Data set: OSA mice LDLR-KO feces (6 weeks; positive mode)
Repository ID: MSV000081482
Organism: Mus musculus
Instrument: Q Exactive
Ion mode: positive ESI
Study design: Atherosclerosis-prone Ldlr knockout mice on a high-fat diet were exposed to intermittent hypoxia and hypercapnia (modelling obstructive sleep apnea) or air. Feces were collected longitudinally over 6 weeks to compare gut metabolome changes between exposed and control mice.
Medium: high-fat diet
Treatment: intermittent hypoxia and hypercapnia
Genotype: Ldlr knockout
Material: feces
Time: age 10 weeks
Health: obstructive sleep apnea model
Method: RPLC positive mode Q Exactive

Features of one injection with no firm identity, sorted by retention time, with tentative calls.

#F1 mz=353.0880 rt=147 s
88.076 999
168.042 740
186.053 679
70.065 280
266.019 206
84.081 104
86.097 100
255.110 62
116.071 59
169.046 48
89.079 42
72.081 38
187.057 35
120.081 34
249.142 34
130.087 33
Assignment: Likely metal adduct ion.

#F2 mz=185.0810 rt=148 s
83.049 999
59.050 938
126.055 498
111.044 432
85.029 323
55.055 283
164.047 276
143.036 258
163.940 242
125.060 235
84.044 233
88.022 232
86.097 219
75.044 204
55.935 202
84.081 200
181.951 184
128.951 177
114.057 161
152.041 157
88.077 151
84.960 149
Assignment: Neutral losses: C2H4O2 to 125.060. By mass alone: 85.029 C4H5O2+, 75.044 C3H7O2+, 59.050 C3H7O+, 55.055 C4H7+.

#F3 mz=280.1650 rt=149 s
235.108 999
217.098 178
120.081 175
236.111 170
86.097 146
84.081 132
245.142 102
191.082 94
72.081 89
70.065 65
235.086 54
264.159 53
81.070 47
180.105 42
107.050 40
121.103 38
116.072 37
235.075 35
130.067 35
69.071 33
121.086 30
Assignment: Neutral losses: C2H7N to 235.108. By mass alone: 120.081 C8H10N+, 86.097 C5H12N+, 84.081 C5H10N+, 72.081 C4H10N+, 70.065 C4H8N+. Possible markers: 120.081 (phenylalanine immonium). Formula candidates: C14H22N3O3+ (score 0.28, explains 65%).
